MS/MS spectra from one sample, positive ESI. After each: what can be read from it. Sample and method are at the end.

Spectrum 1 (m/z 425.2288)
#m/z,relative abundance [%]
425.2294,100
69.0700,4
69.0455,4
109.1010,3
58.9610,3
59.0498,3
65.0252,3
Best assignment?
Best ion formula, uncertain: C24H34NaO5+. (p = 0.51). RT = 4.9 min.
Candidates for C24H34O5 [M+Na]+, with the chance of each: CC1(C)OCC(=O)C2(CCC3C4CCC5=CC(=O)CCC5(C)C4C(O)CC32C)O1 0.10 | something else 0.90

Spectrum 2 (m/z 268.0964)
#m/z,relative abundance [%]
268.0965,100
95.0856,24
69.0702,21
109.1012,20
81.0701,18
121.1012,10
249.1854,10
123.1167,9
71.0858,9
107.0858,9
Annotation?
Best ion formula, uncertain: C16H14NO3+. This scan alone may not settle the call. RT = 4.7 min

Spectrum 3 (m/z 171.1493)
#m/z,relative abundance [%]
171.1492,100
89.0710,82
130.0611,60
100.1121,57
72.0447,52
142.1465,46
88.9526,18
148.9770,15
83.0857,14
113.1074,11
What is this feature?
Fragment formulas: 100.1121 C6H14N+, 89.0710 C3H9N2O+, 83.0857 C6H11+, 72.0447 C3H6NO+. Likely formula C9H18N2O ([M+H]+, ion C9H19N2O+). (p = 0.80). RT = 4.7 min.
Candidates for C9H18N2O [M+H]+, with the chance of each: 2-amino-N-cyclohexylpropanamide, CC(N)C(=O)NC1CCCCC1 0.25 | 1-Cyclohexyl-3-ethylurea, CCNC(=O)NC1CCCCC1 0.12 | something else 0.63

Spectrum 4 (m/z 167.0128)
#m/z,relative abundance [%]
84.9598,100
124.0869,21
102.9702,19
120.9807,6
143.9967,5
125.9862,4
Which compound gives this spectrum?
Likely calcium adduct ion: CaC5H7N2O2+. (p = 0.89). RT = 4.7 min

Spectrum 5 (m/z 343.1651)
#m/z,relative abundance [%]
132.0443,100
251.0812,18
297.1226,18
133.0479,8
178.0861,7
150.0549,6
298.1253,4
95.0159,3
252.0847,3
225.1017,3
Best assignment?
Tentatively CCOC(=O)Nc1ccccc1Cc1ccccc1NC(=O)OCC or a related isomer (C19H22N2O4, [M+H]+). (p = 0.52). RT = 4.8 min.
Candidates for C19H22N2O4 [M+H]+, with the chance of each: CCOC(=O)Nc1ccccc1Cc1ccccc1NC(=O)OCC 0.32 | CCOC(=O)Nc1ccc(Cc2ccc(NC(=O)OCC)cc2)cc1 0.26 | CCOC(=O)Nc1ccc(Cc2ccccc2NC(=O)OCC)cc1 0.06 | something else 0.36

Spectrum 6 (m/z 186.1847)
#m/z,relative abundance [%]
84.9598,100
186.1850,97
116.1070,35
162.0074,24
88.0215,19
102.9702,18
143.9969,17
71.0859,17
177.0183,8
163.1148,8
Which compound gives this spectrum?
Likely formula C11H23NO ([M+H]+, ion C11H24NO+). Much of the strong signal is not assigned to this ion. RT = 4.8 min

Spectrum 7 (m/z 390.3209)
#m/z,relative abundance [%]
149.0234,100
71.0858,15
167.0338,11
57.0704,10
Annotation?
Fragment formulas: 71.0858 C5H11+, 57.0704 C4H9+. Likely formula C21H40O5 ([M+NH4]+, ion C21H44NO5+). RT = 4.9 min

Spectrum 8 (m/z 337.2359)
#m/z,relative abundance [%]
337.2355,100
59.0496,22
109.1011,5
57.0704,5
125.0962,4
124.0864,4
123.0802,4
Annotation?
Best ion formula, uncertain: C20H33O4+. (p = 0.73). RT = 4.8 min

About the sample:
Instrument: Q Exactive
Run type: blank
Title: ONR MouseStudy
Tags: Sleep Disruption
